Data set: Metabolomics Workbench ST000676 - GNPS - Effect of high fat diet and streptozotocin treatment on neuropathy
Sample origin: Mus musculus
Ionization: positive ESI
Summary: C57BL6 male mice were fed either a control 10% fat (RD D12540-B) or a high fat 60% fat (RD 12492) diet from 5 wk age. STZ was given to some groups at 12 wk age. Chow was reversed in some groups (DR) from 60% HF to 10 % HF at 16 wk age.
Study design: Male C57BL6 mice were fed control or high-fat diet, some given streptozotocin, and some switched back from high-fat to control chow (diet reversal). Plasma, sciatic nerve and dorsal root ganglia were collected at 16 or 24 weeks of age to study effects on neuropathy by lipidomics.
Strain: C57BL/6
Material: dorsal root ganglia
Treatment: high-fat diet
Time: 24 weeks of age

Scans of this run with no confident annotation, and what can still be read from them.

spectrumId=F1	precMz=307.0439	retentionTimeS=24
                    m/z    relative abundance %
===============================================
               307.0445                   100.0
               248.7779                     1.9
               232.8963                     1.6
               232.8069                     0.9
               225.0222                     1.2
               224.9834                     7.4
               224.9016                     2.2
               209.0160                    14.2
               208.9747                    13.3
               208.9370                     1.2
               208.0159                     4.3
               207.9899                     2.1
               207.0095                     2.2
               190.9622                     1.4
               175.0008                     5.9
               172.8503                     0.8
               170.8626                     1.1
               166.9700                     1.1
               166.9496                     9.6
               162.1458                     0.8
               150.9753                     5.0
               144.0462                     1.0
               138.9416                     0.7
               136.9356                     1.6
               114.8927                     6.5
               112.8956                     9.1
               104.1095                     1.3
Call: Reads as inorganic or metal-containing ion.

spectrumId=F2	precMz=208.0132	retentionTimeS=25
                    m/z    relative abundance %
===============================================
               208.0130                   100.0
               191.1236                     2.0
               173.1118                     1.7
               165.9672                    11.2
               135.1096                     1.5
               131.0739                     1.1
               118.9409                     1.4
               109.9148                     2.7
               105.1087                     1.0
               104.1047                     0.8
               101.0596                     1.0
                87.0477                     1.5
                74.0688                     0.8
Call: Reads as inorganic or metal-containing ion. This scan alone may not settle the call.

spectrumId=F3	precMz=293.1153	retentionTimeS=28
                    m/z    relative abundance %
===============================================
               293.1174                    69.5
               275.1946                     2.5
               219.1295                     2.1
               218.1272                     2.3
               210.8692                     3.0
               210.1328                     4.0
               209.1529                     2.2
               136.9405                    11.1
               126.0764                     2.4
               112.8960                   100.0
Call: Reads as inorganic or metal-containing ion.

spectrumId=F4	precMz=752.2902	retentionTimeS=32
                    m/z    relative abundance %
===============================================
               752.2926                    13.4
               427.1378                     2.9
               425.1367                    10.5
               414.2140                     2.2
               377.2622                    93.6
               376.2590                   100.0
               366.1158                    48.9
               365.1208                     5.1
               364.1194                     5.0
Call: Ranked ion formulas (unconfirmed): C32H51NO17P+ 0.21.

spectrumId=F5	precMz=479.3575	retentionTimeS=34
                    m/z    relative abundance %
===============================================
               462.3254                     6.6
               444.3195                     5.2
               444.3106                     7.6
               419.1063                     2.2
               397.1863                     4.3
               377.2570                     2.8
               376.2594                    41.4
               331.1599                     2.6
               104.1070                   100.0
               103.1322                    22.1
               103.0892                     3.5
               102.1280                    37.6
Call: Small ions: 104.1070 C5H14NO+, 102.1280 C6H16N+.

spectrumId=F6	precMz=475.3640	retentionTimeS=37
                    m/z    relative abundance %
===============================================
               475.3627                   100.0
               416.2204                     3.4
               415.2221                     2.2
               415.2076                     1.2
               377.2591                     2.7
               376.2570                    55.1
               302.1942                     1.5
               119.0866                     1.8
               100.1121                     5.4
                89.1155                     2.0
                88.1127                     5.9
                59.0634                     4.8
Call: Small ions: 100.1121 C6H14N+, 88.1127 C5H14N+.

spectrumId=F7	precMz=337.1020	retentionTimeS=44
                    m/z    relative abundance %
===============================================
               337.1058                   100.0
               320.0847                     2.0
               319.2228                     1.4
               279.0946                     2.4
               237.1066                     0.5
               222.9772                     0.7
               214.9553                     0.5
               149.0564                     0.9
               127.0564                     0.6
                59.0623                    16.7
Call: Ion formula probably C18H18NaO5+. Another ion of the same compound would help confirm this.

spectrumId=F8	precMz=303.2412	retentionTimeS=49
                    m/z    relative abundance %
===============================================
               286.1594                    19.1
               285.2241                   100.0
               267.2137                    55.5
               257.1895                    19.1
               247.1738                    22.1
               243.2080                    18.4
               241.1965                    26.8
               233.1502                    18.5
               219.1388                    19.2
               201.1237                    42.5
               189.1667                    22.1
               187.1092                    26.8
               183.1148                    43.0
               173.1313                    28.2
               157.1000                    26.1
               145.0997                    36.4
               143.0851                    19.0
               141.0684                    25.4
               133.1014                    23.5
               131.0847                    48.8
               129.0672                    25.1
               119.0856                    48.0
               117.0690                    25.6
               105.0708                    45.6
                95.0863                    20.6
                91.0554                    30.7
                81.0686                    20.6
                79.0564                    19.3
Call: Small ions: 143.0851 C11H11+, 133.1014 C10H13+, 119.0856 C9H11+, 95.0863 C7H11+.

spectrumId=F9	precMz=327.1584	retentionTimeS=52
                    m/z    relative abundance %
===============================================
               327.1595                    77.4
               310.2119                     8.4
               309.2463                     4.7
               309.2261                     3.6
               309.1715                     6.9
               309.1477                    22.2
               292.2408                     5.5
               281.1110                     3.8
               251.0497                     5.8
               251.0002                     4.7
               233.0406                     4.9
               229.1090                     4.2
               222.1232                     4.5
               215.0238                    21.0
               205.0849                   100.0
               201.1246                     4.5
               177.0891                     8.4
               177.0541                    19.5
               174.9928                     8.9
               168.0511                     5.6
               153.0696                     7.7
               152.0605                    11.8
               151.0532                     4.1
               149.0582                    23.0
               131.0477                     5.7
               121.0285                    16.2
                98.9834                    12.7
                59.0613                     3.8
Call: C20H23O4+; most likely C20H22O4 as [M+H]+. No structure assigned.
Annotated peaks: m/z 121.0285 C7H5O2+; m/z 151.0532 C12H7+; m/z 153.0696 C12H9+; m/z 177.0541 C10H9O3+; m/z 205.0849 C12H13O3+; m/z 309.1477 C20H21O3+; m/z 327.1595 precursor

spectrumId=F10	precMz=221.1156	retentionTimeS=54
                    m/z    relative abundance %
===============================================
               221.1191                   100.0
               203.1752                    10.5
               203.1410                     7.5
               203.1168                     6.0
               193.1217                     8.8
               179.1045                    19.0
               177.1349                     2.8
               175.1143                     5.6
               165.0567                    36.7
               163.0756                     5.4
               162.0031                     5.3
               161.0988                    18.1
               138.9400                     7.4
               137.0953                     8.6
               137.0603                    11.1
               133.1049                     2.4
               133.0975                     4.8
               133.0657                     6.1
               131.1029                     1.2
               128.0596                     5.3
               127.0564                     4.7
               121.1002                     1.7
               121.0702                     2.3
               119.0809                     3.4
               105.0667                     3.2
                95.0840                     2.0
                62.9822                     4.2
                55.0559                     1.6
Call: Losses from the precursor: C2H2O to 179.1045.

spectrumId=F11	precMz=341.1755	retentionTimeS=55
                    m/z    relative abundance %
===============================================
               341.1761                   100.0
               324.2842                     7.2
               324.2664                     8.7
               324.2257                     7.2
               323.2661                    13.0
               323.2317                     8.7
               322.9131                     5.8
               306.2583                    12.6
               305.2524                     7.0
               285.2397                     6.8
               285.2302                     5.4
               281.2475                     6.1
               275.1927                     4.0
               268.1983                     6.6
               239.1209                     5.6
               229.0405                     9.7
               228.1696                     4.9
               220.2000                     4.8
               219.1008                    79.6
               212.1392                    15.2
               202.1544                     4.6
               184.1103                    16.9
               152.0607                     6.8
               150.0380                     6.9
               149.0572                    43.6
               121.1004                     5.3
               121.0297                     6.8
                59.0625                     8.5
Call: C21H25O4+; most likely C21H24O4 as [M+H]+. No structure assigned.
Annotated peaks: m/z 121.1004 C9H13+; m/z 219.1008 C13H15O3+; m/z 341.1761 precursor

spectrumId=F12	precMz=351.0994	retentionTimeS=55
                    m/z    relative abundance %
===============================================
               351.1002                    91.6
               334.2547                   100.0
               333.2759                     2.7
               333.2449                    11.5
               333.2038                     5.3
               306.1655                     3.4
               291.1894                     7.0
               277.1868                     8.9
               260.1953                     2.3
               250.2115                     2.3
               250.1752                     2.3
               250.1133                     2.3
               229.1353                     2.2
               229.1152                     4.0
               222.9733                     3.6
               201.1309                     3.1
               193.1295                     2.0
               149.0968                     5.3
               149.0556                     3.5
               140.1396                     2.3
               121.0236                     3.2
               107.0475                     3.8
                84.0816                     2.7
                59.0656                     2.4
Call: Ion formula C19H20KO4+; adduct and structure open. Another ion of the same compound would help confirm this.

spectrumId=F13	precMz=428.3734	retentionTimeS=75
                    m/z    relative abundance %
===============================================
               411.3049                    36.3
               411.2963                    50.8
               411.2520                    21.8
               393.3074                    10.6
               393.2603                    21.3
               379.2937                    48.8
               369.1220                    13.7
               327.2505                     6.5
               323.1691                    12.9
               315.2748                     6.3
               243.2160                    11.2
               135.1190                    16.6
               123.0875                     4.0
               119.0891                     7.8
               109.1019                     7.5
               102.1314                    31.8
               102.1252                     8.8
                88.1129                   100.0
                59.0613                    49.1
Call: Ion formula probably C25H50NO4+.

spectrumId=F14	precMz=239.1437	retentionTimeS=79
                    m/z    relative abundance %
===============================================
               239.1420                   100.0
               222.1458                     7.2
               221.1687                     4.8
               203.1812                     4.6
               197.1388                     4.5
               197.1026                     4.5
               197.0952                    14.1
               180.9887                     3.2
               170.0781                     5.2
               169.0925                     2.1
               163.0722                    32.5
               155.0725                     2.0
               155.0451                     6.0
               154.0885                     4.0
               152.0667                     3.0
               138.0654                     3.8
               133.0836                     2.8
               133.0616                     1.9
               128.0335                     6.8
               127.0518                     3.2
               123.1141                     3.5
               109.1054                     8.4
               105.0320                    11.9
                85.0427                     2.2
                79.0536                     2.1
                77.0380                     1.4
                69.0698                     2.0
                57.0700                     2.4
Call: Losses from the precursor: C3H6 to 197.0952. Small ions: 79.0536 C6H7+, 69.0698 C5H9+, 57.0700 C4H9+.

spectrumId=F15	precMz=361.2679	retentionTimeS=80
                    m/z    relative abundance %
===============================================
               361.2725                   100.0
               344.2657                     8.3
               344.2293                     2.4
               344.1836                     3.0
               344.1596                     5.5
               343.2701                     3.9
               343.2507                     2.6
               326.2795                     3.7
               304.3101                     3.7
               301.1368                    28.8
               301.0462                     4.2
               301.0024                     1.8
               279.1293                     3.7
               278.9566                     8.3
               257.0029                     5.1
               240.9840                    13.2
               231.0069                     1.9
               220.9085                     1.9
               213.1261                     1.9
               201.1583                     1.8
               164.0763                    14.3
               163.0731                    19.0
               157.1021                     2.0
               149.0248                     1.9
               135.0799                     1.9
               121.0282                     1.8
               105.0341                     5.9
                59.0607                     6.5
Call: Small ions: 157.1021 C12H13+, 59.0607 C2H7N2+.

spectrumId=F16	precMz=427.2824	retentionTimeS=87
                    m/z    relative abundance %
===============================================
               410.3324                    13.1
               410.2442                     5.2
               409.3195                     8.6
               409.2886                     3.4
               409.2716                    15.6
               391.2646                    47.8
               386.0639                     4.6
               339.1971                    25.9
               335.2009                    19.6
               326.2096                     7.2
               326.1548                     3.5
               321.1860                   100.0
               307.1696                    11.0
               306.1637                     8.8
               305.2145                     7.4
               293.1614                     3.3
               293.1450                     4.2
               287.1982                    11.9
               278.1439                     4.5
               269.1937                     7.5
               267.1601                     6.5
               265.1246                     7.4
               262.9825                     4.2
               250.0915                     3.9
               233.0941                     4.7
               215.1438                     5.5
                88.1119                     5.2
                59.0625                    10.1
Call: Losses from the precursor: H2O to 409.2716. Small ions: 88.1119 C5H14N+.

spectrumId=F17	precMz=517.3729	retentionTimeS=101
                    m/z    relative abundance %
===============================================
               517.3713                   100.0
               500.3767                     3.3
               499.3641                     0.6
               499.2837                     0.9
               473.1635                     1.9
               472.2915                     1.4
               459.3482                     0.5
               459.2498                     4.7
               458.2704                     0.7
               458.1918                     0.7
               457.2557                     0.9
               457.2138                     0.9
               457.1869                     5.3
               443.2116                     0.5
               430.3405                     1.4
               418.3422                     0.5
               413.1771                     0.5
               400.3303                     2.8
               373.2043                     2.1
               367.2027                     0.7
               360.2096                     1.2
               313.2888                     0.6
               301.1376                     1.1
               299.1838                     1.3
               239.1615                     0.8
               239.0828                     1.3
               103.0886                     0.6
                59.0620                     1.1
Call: Ion formula C26H54NaO8+; adduct and structure open. Another ion of the same compound would help confirm this.

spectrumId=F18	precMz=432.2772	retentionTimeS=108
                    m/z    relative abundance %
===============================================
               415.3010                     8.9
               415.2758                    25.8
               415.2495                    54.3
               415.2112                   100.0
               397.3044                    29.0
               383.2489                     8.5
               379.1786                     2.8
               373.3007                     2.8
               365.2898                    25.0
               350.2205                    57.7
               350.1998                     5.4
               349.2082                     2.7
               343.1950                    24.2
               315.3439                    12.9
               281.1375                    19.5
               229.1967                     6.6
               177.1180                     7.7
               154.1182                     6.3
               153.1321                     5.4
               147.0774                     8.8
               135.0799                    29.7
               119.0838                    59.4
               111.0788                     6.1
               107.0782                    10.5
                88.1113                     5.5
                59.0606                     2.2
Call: Losses from the precursor: NH3 to 415.2495. Small ions: 88.1113 C5H14N+.

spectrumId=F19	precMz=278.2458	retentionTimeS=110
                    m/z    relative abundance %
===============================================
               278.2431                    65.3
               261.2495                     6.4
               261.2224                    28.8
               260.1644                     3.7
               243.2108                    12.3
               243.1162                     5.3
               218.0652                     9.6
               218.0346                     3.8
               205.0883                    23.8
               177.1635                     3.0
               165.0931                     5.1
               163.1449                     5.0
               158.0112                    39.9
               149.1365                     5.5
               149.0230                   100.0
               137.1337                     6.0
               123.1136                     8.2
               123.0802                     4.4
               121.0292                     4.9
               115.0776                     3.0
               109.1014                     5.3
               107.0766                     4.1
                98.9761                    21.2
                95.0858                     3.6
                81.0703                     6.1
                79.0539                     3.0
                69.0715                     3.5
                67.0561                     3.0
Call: Unassigned.
